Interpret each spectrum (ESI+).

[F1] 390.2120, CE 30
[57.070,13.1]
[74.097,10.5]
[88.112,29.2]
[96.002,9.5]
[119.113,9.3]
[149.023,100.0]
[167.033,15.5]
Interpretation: Best ion formula, uncertain: C18H32NO8+. This spectrum alone may not be enough to confirm it. The spectrum may be mixed. Elutes at 6.4 min.
Annotated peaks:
- 167.033 = C8H7O4+
- 149.023 = C8H5O3+
- 57.070 = C4H9+

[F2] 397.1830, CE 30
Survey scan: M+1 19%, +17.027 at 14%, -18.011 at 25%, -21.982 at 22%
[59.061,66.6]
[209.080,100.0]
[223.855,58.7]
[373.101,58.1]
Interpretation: Best ion formula, uncertain: C18H30NaO8+. A better scan would help confirm this. Much of the strong signal is not assigned to this ion. Elutes at 6.4 min.

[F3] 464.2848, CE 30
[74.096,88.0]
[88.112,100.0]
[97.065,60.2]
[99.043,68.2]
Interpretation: Best ion formula, uncertain: C22H42NO9+. Another ion of the same compound would help confirm this. The spectrum may be mixed. Elutes at 6.4 min.
Annotated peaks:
- 99.043 = C5H7O2+
- 97.065 = C6H9O+
- 88.112 = C5H14N+
- 74.096 = C4H12N+

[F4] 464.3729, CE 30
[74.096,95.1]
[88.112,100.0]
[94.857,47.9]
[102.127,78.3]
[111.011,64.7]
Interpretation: Best ion formula, uncertain: C28H50NO4+. A better scan would help confirm this. The spectrum may be mixed. Elutes at 6.4 min.
Annotated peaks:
- 102.127 = C6H16N+
- 88.112 = C5H14N+
- 74.096 = C4H12N+

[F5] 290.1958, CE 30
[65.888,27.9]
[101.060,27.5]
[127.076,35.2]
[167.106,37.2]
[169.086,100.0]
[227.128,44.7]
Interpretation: C14H28NO5+; most likely C14H24O5 as [M+NH4]+. No structure assigned. Much of the strong signal is not assigned to this ion. The spectrum may be mixed. Elutes at 6.4 min.

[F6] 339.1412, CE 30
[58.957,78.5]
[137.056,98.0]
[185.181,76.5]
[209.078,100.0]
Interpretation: C15H24NaO7+; most likely C15H24O7 as [M+Na]+. No structure assigned. Another ion of the same compound would help confirm this. The spectrum may be mixed. Elutes at 6.4 min.
Annotated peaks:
- 209.078 = C9H14NaO4+
- 137.056 = C6H10NaO2+

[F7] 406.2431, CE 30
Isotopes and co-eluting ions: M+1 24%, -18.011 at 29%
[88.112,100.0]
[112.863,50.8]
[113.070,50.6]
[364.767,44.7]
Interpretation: Best ion formula, uncertain: C19H36NO8+. A better scan would help confirm this. Elutes at 6.4 min.

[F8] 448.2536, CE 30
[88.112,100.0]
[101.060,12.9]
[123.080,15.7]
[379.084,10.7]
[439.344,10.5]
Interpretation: Small ions: 123.080 C8H11O+, 101.060 C5H9O2+, 88.112 C5H14N+. No confident formula. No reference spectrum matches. The spectrum may be mixed. Elutes at 6.4 min.

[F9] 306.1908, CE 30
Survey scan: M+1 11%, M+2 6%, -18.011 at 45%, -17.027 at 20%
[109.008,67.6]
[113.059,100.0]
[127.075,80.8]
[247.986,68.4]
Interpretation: Composition C14H28NO6+; not identified further. A better scan would help confirm this. Elutes at 6.4 min.
Annotated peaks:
- 127.075 = C7H11O2+
- 113.059 = C6H9O2+

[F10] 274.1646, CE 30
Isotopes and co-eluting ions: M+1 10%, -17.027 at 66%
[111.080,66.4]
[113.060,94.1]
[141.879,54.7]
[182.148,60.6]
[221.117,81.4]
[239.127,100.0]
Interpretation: Composition C13H24NO5+; not identified further. A better scan would help confirm this. Elutes at 6.4 min.
Annotated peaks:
- 239.127 = C13H19O4+ (H2O + NH3 lost)
- 221.117 = C13H17O3+ (2 H2O + NH3 lost)
- 113.060 = C6H9O2+
- 111.080 = C7H11O+

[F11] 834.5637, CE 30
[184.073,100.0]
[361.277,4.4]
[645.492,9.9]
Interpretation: Best ion formula, uncertain: C47H81NO9P+. The spectrum may be mixed. Elutes at 6.4 min.
Annotated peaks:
- 184.073 = C5H15NO4P+

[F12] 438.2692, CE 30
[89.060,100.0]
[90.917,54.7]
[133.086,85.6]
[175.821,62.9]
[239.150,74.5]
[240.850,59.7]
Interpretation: Best ion formula, uncertain: C20H40NO9+. Another ion of the same compound would help confirm this. The spectrum may be mixed. Elutes at 6.4 min.

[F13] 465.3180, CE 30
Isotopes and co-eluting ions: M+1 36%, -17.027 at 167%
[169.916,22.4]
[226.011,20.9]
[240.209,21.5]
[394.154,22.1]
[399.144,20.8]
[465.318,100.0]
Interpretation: Best ion formula, uncertain: C25H46NaO6+. A better scan would help confirm this. Elutes at 6.4 min.

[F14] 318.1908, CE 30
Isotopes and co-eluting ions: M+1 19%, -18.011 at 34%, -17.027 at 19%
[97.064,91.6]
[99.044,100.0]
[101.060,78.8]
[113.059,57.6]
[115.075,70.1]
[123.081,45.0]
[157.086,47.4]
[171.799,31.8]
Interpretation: Best ion formula, uncertain: C15H28NO6+. Elutes at 6.4 min.
Annotated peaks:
- 157.086 = C8H13O3+
- 123.081 = C8H11O+
- 115.075 = C6H11O2+
- 113.059 = C6H9O2+
- 101.060 = C5H9O2+
- 99.044 = C5H7O2+
- 97.064 = C6H9O+

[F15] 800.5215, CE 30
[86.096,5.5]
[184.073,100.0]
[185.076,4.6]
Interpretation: Best ion formula, uncertain: C46H75NO8P+. The spectrum may be mixed. Elutes at 6.4 min.
Annotated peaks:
- 184.073 = C5H15NO4P+
- 86.096 = C5H12N+

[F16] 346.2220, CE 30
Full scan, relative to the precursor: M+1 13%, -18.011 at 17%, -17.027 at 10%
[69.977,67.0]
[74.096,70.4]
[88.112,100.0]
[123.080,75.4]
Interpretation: Best ion formula, uncertain: C17H32NO6+. A better scan would help confirm this. Elutes at 6.4 min.
Annotated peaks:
- 123.080 = C8H11O+
- 88.112 = C5H14N+
- 74.096 = C4H12N+

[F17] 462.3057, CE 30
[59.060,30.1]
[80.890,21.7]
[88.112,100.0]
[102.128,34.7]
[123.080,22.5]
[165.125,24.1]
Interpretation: Small ions: 123.080 C8H11O+, 102.128 C6H16N+, 88.112 C5H14N+, 59.060 C2H7N2+. No confident formula. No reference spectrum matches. The spectrum may be mixed. Elutes at 6.4 min.

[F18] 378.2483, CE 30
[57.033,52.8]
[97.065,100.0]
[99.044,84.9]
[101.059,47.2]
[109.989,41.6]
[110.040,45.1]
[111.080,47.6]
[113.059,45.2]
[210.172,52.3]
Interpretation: Composition C18H36NO7+; not identified further. A better scan would help confirm this. The spectrum may be mixed. Elutes at 6.4 min.
Annotated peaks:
- 113.059 = C6H9O2+
- 111.080 = C7H11O+
- 101.059 = C5H9O2+
- 99.044 = C5H7O2+
- 97.065 = C6H9O+
- 57.033 = C3H5O+

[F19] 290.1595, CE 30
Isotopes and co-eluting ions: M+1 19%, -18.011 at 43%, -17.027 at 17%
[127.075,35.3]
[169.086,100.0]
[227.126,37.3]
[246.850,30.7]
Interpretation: Best ion formula, uncertain: C13H24NO6+. Elutes at 6.4 min.
Annotated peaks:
- 169.086 = C9H13O3+
- 127.075 = C7H11O2+
Possible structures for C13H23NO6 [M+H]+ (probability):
- diethyl 2-[(2S)-4-methyl-1-nitropentan-2-yl]propanedioate, CCOC(=O)C(C(=O)OCC)C(CC(C)C)C[N+](=O)[O-]: 26%
- not listed: 74%

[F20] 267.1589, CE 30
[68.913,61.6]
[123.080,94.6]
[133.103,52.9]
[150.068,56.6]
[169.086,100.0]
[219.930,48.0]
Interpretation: Best ion formula, uncertain: C15H23O4+. The spectrum may be mixed. Elutes at 6.4 min.
Annotated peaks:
- 169.086 = C9H13O3+ (C6H10O lost)
- 150.068 = C9H10O2+•
- 123.080 = C8H11O+

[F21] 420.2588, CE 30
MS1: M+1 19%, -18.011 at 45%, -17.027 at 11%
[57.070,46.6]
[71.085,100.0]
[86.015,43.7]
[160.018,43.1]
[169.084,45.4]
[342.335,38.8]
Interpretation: C20H38NO8+; most likely C20H34O8 as [M+NH4]+. No structure assigned. A better scan would help confirm this. Elutes at 6.4 min.
Annotated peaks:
- 71.085 = C5H11+
- 57.070 = C4H9+

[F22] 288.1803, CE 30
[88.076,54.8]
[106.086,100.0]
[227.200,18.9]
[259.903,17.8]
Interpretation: Composition C14H26NO5+; not identified further. A better scan would help confirm this. The spectrum may be mixed. Elutes at 6.4 min.
Annotated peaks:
- 106.086 = C4H12NO2+
- 88.076 = C4H10NO+

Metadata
Source: Caenorhabditis elegans
Instrument: Thermo Orbitrap ID-X Tribrid
Method: positive mode lipidomics, C18
Medium: NGM plates with OP50, 51 mM NaCl
Material: whole worms (day 1 adults)
Genotype: osm-8(dr170) mutant
Time: day 1 adult
This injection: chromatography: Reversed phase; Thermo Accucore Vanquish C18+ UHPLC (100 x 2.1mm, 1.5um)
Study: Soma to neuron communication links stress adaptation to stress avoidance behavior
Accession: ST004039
